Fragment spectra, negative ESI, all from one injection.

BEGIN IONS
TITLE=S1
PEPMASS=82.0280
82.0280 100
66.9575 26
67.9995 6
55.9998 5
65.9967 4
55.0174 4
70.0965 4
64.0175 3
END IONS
Mass differences fit H2O to 64.0175, HCN to 55.0174. RT = 584 s Energy setting: 30.

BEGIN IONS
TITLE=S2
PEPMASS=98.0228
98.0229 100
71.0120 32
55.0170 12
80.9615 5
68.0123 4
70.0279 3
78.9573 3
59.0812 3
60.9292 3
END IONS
Mass differences fit HCN to 71.0120, CH2O to 68.0123, HNCO to 55.0170. RT = 584 s Energy setting: 30.

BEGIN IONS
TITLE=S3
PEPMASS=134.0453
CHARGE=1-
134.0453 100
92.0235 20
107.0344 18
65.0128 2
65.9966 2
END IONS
Ion formula C4H8NO4-; adduct and structure open. Possibly formed in the source. RT = 585 s Energy setting: 30.

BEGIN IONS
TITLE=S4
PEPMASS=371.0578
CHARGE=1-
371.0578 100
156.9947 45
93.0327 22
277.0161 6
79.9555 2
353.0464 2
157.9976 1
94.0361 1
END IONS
[M-H]- of C19H16O6S; best candidate, uncertain: 2-[hydroxy-bis(4-hydroxyphenyl)methyl]benzenesulfonic acid, O=S(=O)(O)c1ccccc1C(O)(c1ccc(O)cc1)c1ccc(O)cc1. RT = 585 s Energy setting: 30.
Candidates for C19H16O6S [M-H]-, with the chance of each: 2-[hydroxy-bis(4-hydroxyphenyl)methyl]benzenesulfonic acid, O=S(=O)(O)c1ccccc1C(O)(c1ccc(O)cc1)c1ccc(O)cc1 0.59 | something else 0.41
Peaks: 371.0578 = precursor | 353.0464 = C19H13O5S- (H2O lost) | 277.0161 = C13H9O5S- (C6H6O lost) | 156.9947 = C6H5O3S-

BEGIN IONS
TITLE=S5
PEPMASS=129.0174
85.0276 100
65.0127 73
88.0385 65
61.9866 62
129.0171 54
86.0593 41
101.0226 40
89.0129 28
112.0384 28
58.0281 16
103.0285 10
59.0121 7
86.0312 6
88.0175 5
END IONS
Mass differences fit CO to 101.0226, CO2 to 85.0276. The spectrum may be mixed. RT = 585 s Energy setting: 30.

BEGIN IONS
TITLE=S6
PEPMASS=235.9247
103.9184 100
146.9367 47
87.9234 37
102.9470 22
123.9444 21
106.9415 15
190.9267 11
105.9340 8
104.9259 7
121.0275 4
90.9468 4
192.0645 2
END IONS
Likely inorganic or metal-containing ion. RT = 586 s Energy setting: 30.

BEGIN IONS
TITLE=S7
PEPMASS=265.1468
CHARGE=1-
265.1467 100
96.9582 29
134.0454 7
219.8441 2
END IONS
[M-H]- of C12H26O4S; probably Dodecyl sulfate, CCCCCCCCCCCCOS(=O)(=O)O or a near isomer. RT = 586 s Energy setting: 30.

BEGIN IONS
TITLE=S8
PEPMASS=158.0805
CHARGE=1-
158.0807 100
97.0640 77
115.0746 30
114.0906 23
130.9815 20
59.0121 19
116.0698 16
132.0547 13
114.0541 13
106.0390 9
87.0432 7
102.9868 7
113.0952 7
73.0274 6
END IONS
Mass differences fit C2H2O to 116.0698, HNCO to 115.0746, CO2 to 114.0906. RT = 586 s Energy setting: 30.

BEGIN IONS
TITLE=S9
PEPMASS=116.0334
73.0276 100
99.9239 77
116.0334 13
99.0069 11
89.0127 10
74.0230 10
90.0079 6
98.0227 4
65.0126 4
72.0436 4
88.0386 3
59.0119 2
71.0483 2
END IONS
Mass differences fit NH3 to 99.0069, HNCO to 73.0276. RT = 587 s Energy setting: 30.

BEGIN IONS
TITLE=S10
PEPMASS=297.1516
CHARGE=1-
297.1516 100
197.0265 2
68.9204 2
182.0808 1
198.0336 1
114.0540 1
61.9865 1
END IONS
Ion formula probably C16H25O3S-. RT = 587 s Energy setting: 30.

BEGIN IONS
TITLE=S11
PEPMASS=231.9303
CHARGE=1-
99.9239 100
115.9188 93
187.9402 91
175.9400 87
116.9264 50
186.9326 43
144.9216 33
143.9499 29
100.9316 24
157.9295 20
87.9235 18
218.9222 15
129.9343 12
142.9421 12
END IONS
Likely inorganic or metal-containing ion. RT = 588 s Energy setting: 30.

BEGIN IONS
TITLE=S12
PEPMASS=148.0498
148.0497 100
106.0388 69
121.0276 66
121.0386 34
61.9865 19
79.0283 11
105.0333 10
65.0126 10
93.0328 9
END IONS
Mass differences fit HCN to 121.0386, C2H2O to 106.0388. RT = 588 s Energy setting: 30.

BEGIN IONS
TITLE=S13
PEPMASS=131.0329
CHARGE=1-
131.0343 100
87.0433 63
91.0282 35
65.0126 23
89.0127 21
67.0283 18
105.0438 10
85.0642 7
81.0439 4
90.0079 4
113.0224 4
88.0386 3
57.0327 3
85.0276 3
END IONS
Ion formula C5H7O4-; adduct and structure open. RT = 588 s Energy setting: 30.

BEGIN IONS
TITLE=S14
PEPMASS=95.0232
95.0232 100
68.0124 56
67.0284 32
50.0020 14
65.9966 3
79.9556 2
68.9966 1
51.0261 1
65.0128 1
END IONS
Mass differences fit HCN to 68.0124, CO to 67.0284, CH3NO to 50.0020. RT = 588 s Energy setting: 30.

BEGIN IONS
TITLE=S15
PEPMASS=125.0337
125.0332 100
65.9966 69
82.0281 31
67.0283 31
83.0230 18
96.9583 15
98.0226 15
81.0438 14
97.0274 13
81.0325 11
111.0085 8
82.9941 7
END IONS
Mass differences fit HCN to 98.0226, C2H2O to 83.0230, HNCO to 82.0281, CO2 to 81.0438. RT = 588 s Energy setting: 30.

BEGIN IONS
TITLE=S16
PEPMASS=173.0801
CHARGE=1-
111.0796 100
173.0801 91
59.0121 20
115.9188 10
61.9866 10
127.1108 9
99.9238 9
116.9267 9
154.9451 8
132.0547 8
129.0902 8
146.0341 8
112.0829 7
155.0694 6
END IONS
Ion formula C8H13O4-; adduct and structure open. Some main peaks are unassigned, so the spectrum may be mixed. RT = 589 s Energy setting: 30.

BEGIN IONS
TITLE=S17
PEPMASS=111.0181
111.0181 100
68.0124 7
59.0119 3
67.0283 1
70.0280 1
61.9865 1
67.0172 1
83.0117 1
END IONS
Mass differences fit HNCO to 68.0124, CO2 to 67.0283. RT = 589 s Energy setting: 30.

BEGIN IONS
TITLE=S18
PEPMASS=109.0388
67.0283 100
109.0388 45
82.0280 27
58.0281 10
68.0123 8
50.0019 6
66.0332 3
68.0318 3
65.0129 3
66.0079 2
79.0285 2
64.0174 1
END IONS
Mass differences fit HCN to 82.0280, C2H2O to 67.0283. RT = 589 s Energy setting: 30.

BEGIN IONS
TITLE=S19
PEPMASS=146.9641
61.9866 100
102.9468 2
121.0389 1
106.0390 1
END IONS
Likely inorganic or metal-containing ion. A better scan would help confirm this. RT = 589 s Energy setting: 30.

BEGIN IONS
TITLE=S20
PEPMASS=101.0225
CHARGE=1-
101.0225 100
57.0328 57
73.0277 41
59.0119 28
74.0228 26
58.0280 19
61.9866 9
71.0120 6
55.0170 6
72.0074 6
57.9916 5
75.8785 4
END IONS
Mass differences fit CO to 73.0277, CH2O to 71.0120, C2H2O to 59.0119, CO2 to 57.0328. RT = 589 s Energy setting: 30.

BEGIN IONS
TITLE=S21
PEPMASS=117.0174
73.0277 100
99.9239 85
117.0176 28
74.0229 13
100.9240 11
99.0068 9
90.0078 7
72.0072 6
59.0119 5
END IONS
Likely inorganic or metal-containing ion. The spectrum may be mixed. RT = 590 s Energy setting: 30.

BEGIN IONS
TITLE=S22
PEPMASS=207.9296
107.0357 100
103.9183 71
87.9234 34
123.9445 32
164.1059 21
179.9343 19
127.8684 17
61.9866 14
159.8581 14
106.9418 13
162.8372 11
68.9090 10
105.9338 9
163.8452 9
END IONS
Likely inorganic or metal-containing ion. RT = 590 s Energy setting: 30.

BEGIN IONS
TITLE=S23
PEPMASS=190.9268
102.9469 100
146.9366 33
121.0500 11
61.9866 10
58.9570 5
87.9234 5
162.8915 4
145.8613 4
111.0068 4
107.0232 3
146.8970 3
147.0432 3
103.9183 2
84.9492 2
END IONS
Likely inorganic or metal-containing ion. RT = 590 s Energy setting: 30.

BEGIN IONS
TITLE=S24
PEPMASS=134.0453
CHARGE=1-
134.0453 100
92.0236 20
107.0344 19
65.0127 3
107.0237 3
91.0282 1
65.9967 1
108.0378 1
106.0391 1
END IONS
Ion formula C4H8NO4-; adduct and structure open. Possibly formed in the source. RT = 591 s Energy setting: 30.

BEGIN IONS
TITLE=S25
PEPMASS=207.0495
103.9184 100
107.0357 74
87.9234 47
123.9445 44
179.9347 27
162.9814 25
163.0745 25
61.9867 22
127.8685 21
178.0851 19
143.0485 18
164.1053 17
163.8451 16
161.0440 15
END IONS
Likely inorganic or metal-containing ion. RT = 591 s Energy setting: 30.

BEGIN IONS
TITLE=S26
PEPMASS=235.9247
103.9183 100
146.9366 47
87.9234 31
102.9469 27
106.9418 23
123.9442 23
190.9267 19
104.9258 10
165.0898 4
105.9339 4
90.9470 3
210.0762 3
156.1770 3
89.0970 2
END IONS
Likely inorganic or metal-containing ion. RT = 592 s Energy setting: 30.

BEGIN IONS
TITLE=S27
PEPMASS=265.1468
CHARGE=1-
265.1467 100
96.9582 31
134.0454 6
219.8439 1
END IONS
[M-H]- of C12H26O4S; probably Dodecyl sulfate, CCCCCCCCCCCCOS(=O)(=O)O or a near isomer. RT = 592 s Energy setting: 30.

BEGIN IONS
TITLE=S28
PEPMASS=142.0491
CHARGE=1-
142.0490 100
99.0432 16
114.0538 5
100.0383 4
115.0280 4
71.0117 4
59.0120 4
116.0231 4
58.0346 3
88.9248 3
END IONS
Mass differences fit CO to 114.0538, C2H2O to 100.0383, HNCO to 99.0432. RT = 592 s Energy setting: 30.

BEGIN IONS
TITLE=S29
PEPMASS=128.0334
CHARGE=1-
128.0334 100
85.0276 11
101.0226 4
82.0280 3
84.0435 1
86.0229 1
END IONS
Mass differences fit HCN to 101.0226, HNCO to 85.0276, CH2O2 to 82.0280. RT = 593 s Energy setting: 30.

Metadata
Source: Homo sapiens
Preparation in this study: Cell extracts dried and redissolved in 50% acetonitrile; UPLC HSS T3 column, water/acetonitrile with 0.1% formic acid gradient; Q-Exactive Plus, positive and negative ESI separately, m/z 70-1050.
This injection: strain: RKO; time: 72 h pyruvate deprivation; method: negative mode, HSS T3 reversed phase; material: colorectal cancer cells; treatment: nicotinamide 10 mM for 6 h, then pyruvate deprivation; genotype: wild type (negative control shRNA)
Data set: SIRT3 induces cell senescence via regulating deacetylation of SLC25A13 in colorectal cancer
